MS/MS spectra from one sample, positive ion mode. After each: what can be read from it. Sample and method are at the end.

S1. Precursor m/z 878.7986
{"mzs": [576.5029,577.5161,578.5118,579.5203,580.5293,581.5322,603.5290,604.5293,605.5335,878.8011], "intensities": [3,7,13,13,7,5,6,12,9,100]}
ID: Ion formula probably C55H106NO6+. What was isolated is the M+2 isotope of that ion. Observed at 626 s.

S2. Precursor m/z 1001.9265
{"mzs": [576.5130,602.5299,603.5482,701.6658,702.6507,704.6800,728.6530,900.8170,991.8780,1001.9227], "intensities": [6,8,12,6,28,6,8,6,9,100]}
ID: Ion formula probably C63H121N2O6+. Another ion of the same compound would help confirm this. Observed at 678 s.
Peak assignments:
- m/z 701.6658 C43H89O6+
- m/z 702.6507 C46H86O4+•
- m/z 728.6530 C47H86NO4+
- m/z 1001.9227 C63H121N2O6+ (precursor)

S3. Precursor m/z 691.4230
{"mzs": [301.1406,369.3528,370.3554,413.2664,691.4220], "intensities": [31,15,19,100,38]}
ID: Ion formula probably C40H60NaO8+. Observed at 674 s.
Peak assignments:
- m/z 301.1406 C16H22NaO4+
- m/z 691.4220 C40H60NaO8+ (precursor)

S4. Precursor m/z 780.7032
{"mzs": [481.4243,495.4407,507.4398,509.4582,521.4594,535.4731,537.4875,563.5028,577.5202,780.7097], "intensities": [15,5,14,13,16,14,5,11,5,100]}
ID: Ion formula C48H94NO6+; adduct and structure open. Observed at 594 s.
Peak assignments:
- m/z 481.4243 C30H57O4+
- m/z 495.4407 C31H59O4+
- m/z 507.4398 C32H59O4+
- m/z 535.4731 C34H63O4+
- m/z 537.4875 C34H65O4+
- m/z 563.5028 C36H67O4+
- m/z 577.5202 C37H69O4+
- m/z 780.7097 C48H94NO6+ (precursor)

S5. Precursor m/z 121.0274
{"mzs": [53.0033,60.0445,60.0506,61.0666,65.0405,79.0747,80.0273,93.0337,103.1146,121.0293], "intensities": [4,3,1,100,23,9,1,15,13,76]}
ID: C7H5O2+; most likely C7H4O2 as [M+H]+. No structure assigned. Some main peaks are unassigned, so the spectrum may be mixed. Observed at 673 s.

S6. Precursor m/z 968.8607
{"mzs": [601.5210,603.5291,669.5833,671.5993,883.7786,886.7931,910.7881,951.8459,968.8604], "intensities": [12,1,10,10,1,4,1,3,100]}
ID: Ion formula probably C60H115NNaO6+. Another ion of the same compound would help confirm this. Observed at 660 s.

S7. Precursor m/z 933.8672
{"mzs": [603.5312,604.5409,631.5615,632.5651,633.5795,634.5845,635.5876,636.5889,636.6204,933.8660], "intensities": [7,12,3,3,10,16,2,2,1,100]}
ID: Ion formula probably C59H114NO6+. What was isolated is the M+1 isotope of that ion. Observed at 651 s.

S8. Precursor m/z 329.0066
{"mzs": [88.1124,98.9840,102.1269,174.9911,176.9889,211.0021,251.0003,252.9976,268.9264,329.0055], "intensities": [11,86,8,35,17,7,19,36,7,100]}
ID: Low-mass fragments fit 102.1269 C6H16N+, 88.1124 C5H14N+. Observed at 703 s.

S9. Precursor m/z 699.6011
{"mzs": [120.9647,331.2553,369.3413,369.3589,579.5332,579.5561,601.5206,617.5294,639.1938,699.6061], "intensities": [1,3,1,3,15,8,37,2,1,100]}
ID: Likely inorganic or metal-containing ion. Observed at 661 s.

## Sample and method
Study organism: Homo sapiens
This injection: neuropathy: no neuropathy; clinical group: Pre-diabetic; method: reversed-phase LC-MS QTOF positive mode
Dataset: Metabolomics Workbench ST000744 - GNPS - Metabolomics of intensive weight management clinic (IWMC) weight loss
Tags: Metabolomics Workbench, ST000744, MS analysis
